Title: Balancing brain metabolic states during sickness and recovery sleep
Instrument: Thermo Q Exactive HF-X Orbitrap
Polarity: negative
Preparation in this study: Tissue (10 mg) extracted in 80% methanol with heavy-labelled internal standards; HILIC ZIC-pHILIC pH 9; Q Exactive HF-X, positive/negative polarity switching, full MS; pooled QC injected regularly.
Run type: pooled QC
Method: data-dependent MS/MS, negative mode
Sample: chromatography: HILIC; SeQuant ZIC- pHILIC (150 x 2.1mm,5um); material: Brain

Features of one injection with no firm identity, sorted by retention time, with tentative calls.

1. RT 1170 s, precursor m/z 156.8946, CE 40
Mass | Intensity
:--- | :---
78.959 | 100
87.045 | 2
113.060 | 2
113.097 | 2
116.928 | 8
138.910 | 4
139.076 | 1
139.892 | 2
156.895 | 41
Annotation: Likely inorganic or metal-containing ion. (p = 0.80) The spectrum may be mixed.

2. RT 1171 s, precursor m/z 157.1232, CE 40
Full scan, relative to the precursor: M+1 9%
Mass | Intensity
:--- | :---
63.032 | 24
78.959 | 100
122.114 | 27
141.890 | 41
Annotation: Composition C9H17O2-; not identified further. Some main peaks are unassigned, so the spectrum may be mixed.

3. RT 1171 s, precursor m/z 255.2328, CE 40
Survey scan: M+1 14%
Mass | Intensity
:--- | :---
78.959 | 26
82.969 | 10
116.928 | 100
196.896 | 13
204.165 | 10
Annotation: Tentative composition C16H31O2-. This scan alone may not settle the call. Some main peaks are unassigned, so the spectrum may be mixed.

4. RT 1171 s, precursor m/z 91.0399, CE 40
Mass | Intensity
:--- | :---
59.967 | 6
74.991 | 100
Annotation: Tentative composition C3H7O3-. This ion alone may not settle the call. Some main peaks are unassigned, so the spectrum may be mixed. The spectrum may be mixed.

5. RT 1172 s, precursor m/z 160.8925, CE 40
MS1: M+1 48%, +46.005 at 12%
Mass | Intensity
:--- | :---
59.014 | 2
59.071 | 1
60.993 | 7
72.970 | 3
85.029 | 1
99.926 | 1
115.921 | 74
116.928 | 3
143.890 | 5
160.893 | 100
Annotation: Likely inorganic or metal-containing ion. (p = 0.80)

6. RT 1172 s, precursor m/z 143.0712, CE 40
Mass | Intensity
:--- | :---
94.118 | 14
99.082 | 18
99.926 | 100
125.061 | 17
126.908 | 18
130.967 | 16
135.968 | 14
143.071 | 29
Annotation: Composition C7H11O3-; not identified further. This scan alone may not settle the call. The spectrum may be mixed.

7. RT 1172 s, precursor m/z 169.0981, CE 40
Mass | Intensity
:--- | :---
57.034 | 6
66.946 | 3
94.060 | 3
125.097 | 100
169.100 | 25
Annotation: Composition C8H13N2O2-; not identified further. The spectrum may be mixed.

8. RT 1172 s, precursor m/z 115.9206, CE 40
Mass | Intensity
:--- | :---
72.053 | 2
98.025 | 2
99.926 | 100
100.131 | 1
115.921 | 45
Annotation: Likely inorganic or metal-containing ion. (p = 0.65) The spectrum may be mixed.

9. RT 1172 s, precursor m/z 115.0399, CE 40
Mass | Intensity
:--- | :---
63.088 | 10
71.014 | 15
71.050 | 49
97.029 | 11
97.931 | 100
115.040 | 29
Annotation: Losses from the precursor: CO2 to 71.050. Likely formula C5H8O3 ([M-H]-, ion C5H7O3-). The spectrum may be mixed.

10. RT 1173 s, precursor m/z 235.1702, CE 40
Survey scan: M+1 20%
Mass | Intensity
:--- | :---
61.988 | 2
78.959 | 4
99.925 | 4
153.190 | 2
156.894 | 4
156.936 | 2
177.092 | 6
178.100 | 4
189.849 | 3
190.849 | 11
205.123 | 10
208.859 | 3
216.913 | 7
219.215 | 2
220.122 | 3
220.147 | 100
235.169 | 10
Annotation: Tentative formulas, best first: C15H23O2- (36% of fragment height). The first would be C15H24O2 as [M-H]-. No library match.

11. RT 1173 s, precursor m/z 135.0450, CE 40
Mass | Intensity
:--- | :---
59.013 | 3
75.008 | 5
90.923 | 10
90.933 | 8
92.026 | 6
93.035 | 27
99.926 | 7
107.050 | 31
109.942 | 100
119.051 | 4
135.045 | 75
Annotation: Losses from the precursor: CO to 107.050. Likely formula C8H8O2 ([M-H]-, ion C8H7O2-). The spectrum may be mixed.

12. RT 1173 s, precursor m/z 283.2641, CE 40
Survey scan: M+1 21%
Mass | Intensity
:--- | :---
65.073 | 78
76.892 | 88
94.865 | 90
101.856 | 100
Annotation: Composition C18H35O2-; not identified further. Some main peaks are unassigned, so the spectrum may be mixed.

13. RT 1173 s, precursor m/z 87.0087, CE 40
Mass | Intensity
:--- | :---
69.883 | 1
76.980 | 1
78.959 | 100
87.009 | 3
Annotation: Tentative composition C3H3O3-. The spectrum may be mixed.

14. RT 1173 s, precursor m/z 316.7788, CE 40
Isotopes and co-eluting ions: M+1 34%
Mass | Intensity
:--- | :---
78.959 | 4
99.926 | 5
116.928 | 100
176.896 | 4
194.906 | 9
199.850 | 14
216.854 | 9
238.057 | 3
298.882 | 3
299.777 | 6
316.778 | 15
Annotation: Likely inorganic or metal-containing ion. (p = 0.80)

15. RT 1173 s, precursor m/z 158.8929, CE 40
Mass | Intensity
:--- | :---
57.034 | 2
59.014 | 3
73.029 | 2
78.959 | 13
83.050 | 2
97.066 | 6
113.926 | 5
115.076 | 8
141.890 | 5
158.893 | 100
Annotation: No formula scored well. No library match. The spectrum may be mixed.
